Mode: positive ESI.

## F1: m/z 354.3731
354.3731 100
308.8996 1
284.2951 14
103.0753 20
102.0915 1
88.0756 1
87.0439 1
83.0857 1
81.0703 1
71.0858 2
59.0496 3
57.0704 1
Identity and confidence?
The ion is C23H48NO+. It comes off at 561 s.

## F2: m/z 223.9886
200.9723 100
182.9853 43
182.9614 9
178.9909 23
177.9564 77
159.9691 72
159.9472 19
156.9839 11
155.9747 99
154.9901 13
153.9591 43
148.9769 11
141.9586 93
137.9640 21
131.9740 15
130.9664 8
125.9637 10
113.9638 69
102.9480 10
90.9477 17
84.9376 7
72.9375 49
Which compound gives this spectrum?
Reads as inorganic or metal-containing ion. It comes off at 564 s.

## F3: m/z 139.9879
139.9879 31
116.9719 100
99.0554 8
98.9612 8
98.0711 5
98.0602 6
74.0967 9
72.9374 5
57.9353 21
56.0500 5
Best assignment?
Probably not a sample metabolite as such: nickel adduct ion, NiC4H6N2+. It comes off at 564 s.

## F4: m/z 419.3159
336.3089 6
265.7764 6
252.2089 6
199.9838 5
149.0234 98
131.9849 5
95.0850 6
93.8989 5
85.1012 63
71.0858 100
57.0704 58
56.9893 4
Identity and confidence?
Ranked ion formulas (unconfirmed): C26H43O4+ (75% of fragment height). The first would be C26H42O4 as [M+H]+. Assuming C26H43O4+: main product ions: 149.0234 C8H5O3+, 95.0850 C7H11+, 85.1012 C6H13+, 71.0858 C5H11+, 57.0704 C4H9+. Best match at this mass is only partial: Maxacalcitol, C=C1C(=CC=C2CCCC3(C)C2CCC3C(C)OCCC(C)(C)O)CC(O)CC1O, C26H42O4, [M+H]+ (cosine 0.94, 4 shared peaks). It comes off at 564 s.

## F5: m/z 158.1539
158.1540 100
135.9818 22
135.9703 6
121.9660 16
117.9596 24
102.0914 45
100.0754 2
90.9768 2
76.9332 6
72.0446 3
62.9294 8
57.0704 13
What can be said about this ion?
Ion C9H20NO+, likely [M+H]+ of C9H19NO; structure open. It comes off at 564 s.

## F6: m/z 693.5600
693.5652 98 C40H78NaO7+ (precursor)
469.8743 7
384.8671 7
384.8092 7
322.9666 6
278.0057 6
193.1225 15 C12H17O2+
175.1329 10 C9H19O3+
117.0908 33 C6H13O2+
99.0310 6
89.0598 11
87.0444 8 C4H7O2+
81.0635 5
59.0496 100 C3H7O+
57.0340 13 C3H5O+
Best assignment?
Best ion formula, uncertain: C40H78NaO7+. This scan alone may not settle the call. It comes off at 565 s.

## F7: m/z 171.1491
171.1492 100 C9H19N2O+ (precursor)
130.0609 8
93.0573 5
92.0494 4 C6H6N+
89.0710 86 C3H9N2O+
83.0857 13 C6H11+
72.0447 51 C3H6NO+
55.0548 5 C4H7+
Identity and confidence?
Ion C9H19N2O+, likely [M+H]+ of C9H18N2O; structure open. It comes off at 565 s.
Candidates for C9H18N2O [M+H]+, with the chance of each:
3-Cyclohexyl-1,1-dimethylurea, CN(C)C(=O)NC1CCCCC1, p=0.28
none of these, p=0.72

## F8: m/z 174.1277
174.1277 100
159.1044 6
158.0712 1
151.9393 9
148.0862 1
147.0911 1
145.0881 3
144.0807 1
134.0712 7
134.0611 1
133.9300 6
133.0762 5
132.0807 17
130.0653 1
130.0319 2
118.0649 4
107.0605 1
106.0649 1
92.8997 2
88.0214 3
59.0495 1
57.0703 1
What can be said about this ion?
Tentatively 2,2,4-Trimethyl-1,2-dihydroquinoline, CC1=CC(C)(C)Nc2ccccc21 (C12H15N, [M+H]+). It comes off at 565 s.

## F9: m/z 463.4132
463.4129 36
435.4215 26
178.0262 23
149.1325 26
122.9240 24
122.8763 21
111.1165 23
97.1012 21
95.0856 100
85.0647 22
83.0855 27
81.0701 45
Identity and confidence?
Ranked ion formulas (unconfirmed): C30H55O3+ (76% of fragment height). The first would be C30H54O3 as [M+H]+. Assuming C30H55O3+: assigned ions: 435.4215 C29H55O2+, 149.1325 C11H17+, 111.1165 C8H15+, 97.1012 C7H13+, 95.0856 C7H11+, 85.0647 C5H9O+, 83.0855 C6H11+, 81.0701 C6H9+. It comes off at 566 s.

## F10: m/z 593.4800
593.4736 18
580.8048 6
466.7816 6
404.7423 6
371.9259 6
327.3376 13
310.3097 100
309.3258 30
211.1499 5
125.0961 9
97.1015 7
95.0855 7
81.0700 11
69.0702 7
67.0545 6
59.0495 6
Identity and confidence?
Low-mass fragments fit 125.0961 C8H13O+, 97.1015 C7H13+, 95.0855 C7H11+, 81.0700 C6H9+, 69.0702 C5H9+, 67.0545 C5H7+, 59.0495 C3H7O+. It comes off at 567 s.

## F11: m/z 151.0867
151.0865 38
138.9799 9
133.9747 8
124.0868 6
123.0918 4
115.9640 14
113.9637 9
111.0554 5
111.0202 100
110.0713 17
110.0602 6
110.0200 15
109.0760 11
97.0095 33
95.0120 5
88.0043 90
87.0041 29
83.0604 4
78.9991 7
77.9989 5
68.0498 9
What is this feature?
Best ion formula, uncertain: C8H11N2O+. Much of the strong signal is not assigned to this ion. It comes off at 567 s.

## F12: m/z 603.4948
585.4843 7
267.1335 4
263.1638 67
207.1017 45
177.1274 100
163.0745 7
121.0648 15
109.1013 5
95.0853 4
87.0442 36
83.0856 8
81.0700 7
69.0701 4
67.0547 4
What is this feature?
Ranked ion formulas (unconfirmed): C33H67N2O7+ (90% of fragment height); C36H68NaO5+ (87% of fragment height). The first would be C33H66N2O7 as [M+H]+. Assuming C33H67N2O7+: fragments: 585.4843 C33H65N2O6+, 267.1335 C13H19N2O4+, 263.1638 C16H23O3+, 207.1017 C12H15O3+, 177.1274 C12H17O+, 163.0745 C10H11O2+, 121.0648 C8H9O+, 109.1013 C8H13+, 95.0853 C7H11+, 87.0442 C4H7O2+, 83.0856 C6H11+, 81.0700 C6H9+, 69.0701 C5H9+, 67.0547 C5H7+. It comes off at 567 s.

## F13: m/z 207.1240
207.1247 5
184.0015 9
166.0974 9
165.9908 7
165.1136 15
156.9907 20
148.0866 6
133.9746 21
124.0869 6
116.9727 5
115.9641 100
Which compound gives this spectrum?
The ion is C10H15N4O+. Another ion of the same compound would help confirm this. Much of the strong signal is not assigned to this ion. It comes off at 568 s.

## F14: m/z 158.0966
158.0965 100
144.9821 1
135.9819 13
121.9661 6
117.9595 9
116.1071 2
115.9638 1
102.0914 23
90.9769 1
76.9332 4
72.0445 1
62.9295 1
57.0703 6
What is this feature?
Reads as inorganic or metal-containing ion. This scan alone may not settle the call. It comes off at 568 s.

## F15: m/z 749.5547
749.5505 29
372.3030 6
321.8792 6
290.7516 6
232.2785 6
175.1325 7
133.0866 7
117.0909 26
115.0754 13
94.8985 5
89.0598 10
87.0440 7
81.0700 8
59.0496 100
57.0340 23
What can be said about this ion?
Ranked ion formulas (unconfirmed): C44H77O9+ (80% of fragment height). The first would be C44H76O9 as [M+H]+. Assuming C44H77O9+: assigned ions: 175.1325 C9H19O3+, 117.0909 C6H13O2+, 115.0754 C6H11O2+, 87.0440 C4H7O2+, 81.0700 C6H9+, 59.0496 C3H7O+, 57.0340 C3H5O+. It comes off at 569 s.

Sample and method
Organism: Mus musculus
MS platform: Q Exactive
Preparation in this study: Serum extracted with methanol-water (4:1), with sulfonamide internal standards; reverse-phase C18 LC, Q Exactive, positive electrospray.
Health: healthy
Strain: C57BL/6N
Treatment: control (no sleep deprivation)
Method: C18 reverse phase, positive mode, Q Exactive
Material: serum
Extract: methanol-water (4:1)
Project: ONR Primary - plasma
MassIVE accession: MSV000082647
